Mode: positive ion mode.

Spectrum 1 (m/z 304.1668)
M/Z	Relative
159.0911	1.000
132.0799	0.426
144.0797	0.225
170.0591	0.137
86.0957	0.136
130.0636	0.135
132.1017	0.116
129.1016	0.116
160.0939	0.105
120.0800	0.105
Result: Likely tryptophylvaline, CC(C)C(NC(=O)C(N)Cc1c[nH]c2ccccc12)C(=O)O or a close isomer (C16H21N3O3, [M+H]+). Class: Carboxylic acids and derivatives. Retention 148 s.
Structure candidates for C16H21N3O3 [M+H]+, most likely first: tryptophylvaline, CC(C)C(NC(=O)C(N)Cc1c[nH]c2ccccc12)C(=O)O, p=0.72 | none of these, p=0.28
Peaks: m/z 170.0591 C11H8NO+ | m/z 159.0911 C10H11N2+ | m/z 144.0797 C10H10N+ | m/z 132.1017 C6H14NO2+ | m/z 132.0799 C9H10N+ | m/z 130.0636 C9H8N+ | m/z 129.1016 C6H13N2O+ | m/z 86.0957 C5H12N+

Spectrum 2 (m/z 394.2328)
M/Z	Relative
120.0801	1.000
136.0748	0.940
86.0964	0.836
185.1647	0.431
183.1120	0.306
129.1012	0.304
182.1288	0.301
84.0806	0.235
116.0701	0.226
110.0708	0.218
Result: Likely formula C20H31N3O5 ([M+H]+, ion C20H32N3O5+). Retention 152 s.
Peaks: m/z 185.1647 C10H21N2O+ | m/z 183.1120 C9H15N2O2+ | m/z 182.1288 C9H16N3O+ | m/z 136.0748 C8H10NO+ | m/z 129.1012 C6H13N2O+ | m/z 116.0701 C5H10NO2+ | m/z 110.0708 C5H8N3+ | m/z 86.0964 C5H12N+ | m/z 84.0806 C5H10N+

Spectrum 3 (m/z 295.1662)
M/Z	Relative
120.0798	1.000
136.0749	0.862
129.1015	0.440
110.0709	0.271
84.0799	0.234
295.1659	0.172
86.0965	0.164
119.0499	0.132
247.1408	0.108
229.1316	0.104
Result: [M+H]+ of C15H22N2O4; a weak lead is H-Tyr-Ile-OH, CCC(C)C(NC(=O)C(N)Cc1ccc(O)cc1)C(=O)O or something close to it. Class: Carboxylic acids and derivatives. Retention 143 s.
Structure candidates for C15H22N2O4 [M+H]+, most likely first: H-Tyr-Ile-OH, CCC(C)C(NC(=O)C(N)Cc1ccc(O)cc1)C(=O)O, p=0.08 | H-Tyr-Leu-OH, CC(C)CC(NC(=O)C(N)Cc1ccc(O)cc1)C(=O)O, p=0.04 | none of these, p=0.88
Peaks: m/z 295.1659 C15H23N2O4+ precursor | m/z 229.1316 C14H17N2O+ (loss of CH6O3) | m/z 136.0749 C8H10NO+ | m/z 129.1015 C6H13N2O+ | m/z 86.0965 C5H12N+ | m/z 84.0799 C5H10N+

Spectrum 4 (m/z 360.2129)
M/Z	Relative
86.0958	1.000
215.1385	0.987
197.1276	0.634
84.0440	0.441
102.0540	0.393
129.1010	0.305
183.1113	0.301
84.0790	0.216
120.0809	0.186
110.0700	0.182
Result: [M+H]+ of C16H29N3O6; a weak lead is Glu-Val-Leu, CC(C)CC(NC(=O)C(NC(=O)C(N)CCC(=O)O)C(C)C)C(=O)O or something close to it. Retention 141 s.
Structure candidates for C16H29N3O6 [M+H]+, most likely first: Glu-Val-Leu, CC(C)CC(NC(=O)C(NC(=O)C(N)CCC(=O)O)C(C)C)C(=O)O, p=0.11 | Glu-Leu-Val, CC(C)CC(NC(=O)C(N)CCC(=O)O)C(=O)NC(C(=O)O)C(C)C, p=0.09 | Glu-Val-Ile, CCC(C)C(NC(=O)C(NC(=O)C(N)CCC(=O)O)C(C)C)C(=O)O, p=0.04 | Glu-Ile-Val, CCC(C)C(NC(=O)C(N)CCC(=O)O)C(=O)NC(C(=O)O)C(C)C, p=0.04 | none of these, p=0.72
Peaks: m/z 215.1385 C10H19N2O3+ | m/z 197.1276 C10H17N2O2+ | m/z 183.1113 C9H15N2O2+ | m/z 129.1010 C6H13N2O+ | m/z 110.0700 C5H8N3+ | m/z 102.0540 C4H8NO2+ | m/z 86.0958 C5H12N+ | m/z 84.0440 C4H6NO+

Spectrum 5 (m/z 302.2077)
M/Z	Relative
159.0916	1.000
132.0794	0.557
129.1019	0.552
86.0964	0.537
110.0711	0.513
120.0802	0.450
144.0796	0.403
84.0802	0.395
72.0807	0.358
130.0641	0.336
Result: Likely formula C14H27N3O4 ([M+H]+, ion C14H28N3O4+). Retention 151 s.
Peaks: m/z 159.0916 C10H11N2+ | m/z 144.0796 C10H10N+ | m/z 132.0794 C9H10N+ | m/z 130.0641 C9H8N+ | m/z 129.1019 C6H13N2O+ | m/z 110.0711 C5H8N3+ | m/z 86.0964 C5H12N+ | m/z 84.0802 C5H10N+ | m/z 72.0807 C4H10N+

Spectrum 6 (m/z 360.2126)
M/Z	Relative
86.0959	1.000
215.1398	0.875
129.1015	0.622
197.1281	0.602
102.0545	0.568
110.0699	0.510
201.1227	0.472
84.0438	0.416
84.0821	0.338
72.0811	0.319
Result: [M+H]+ of C16H29N3O6; a weak lead is Glu-Val-Leu, CC(C)CC(NC(=O)C(NC(=O)C(N)CCC(=O)O)C(C)C)C(=O)O or something close to it. A better scan would help confirm this. Retention 142 s.
Structure candidates for C16H29N3O6 [M+H]+, most likely first: Glu-Val-Leu, CC(C)CC(NC(=O)C(NC(=O)C(N)CCC(=O)O)C(C)C)C(=O)O, p=0.10 | Glu-Leu-Val, CC(C)CC(NC(=O)C(N)CCC(=O)O)C(=O)NC(C(=O)O)C(C)C, p=0.08 | Glu-Val-Ile, CCC(C)C(NC(=O)C(NC(=O)C(N)CCC(=O)O)C(C)C)C(=O)O, p=0.04 | Glu-Ile-Val, CCC(C)C(NC(=O)C(N)CCC(=O)O)C(=O)NC(C(=O)O)C(C)C, p=0.03 | none of these, p=0.75
Peaks: m/z 215.1398 C13H17N3+• | m/z 201.1227 C9H17N2O3+ | m/z 197.1281 C10H17N2O2+ | m/z 129.1015 C6H13N2O+ | m/z 110.0699 C5H8N3+ | m/z 102.0545 C4H8NO2+ | m/z 86.0959 C5H12N+ | m/z 84.0438 C4H6NO+ | m/z 72.0811 C4H10N+

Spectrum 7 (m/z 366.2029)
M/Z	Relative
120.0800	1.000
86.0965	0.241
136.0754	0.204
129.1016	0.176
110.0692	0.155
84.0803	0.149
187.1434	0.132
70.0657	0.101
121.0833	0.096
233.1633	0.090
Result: Likely formula C18H27N3O5 ([M+H]+, ion C18H28N3O5+). Class: Polypeptides. Retention 142 s.
Structure candidates for C18H27N3O5 [M+H]+, most likely first: Leu-Phe-Ser, CC(C)CC(N)C(=O)NC(Cc1ccccc1)C(=O)NC(CO)C(=O)O, p=0.15 | Leu-Ser-Phe, CC(C)CC(N)C(=O)NC(CO)C(=O)NC(Cc1ccccc1)C(=O)O, p=0.04 | none of these, p=0.81
Peaks: m/z 233.1633 C14H21N2O+ | m/z 187.1434 C9H19N2O2+ | m/z 136.0754 C8H10NO+ | m/z 129.1016 C6H13N2O+ | m/z 86.0965 C5H12N+ | m/z 84.0803 C5H10N+ | m/z 70.0657 C4H8N+

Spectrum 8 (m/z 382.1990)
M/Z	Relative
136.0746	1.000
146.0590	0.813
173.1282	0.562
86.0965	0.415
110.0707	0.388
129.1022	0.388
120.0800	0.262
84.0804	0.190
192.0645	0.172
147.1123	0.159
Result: [M+H]+ of C18H27N3O6; a weak lead is Leu-Tyr-Ser, CC(C)CC(N)C(=O)NC(Cc1ccc(O)cc1)C(=O)NC(CO)C(=O)O or something close to it. Retention 147 s.
Peaks: m/z 192.0645 C10H10NO3+ | m/z 173.1282 C8H17N2O2+ | m/z 147.1123 C6H15N2O2+ | m/z 146.0590 C9H8NO+ | m/z 136.0746 C8H10NO+ | m/z 129.1022 C6H13N2O+ | m/z 110.0707 C5H8N3+ | m/z 86.0965 C5H12N+ | m/z 84.0804 C5H10N+

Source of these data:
Sample origin: Homo sapiens
Instrument: maXis
Preparation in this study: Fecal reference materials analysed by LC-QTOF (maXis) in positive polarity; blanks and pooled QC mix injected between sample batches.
Material: homogenized human fecal material
Method: positive polarity, maXis Q-TOF
Study: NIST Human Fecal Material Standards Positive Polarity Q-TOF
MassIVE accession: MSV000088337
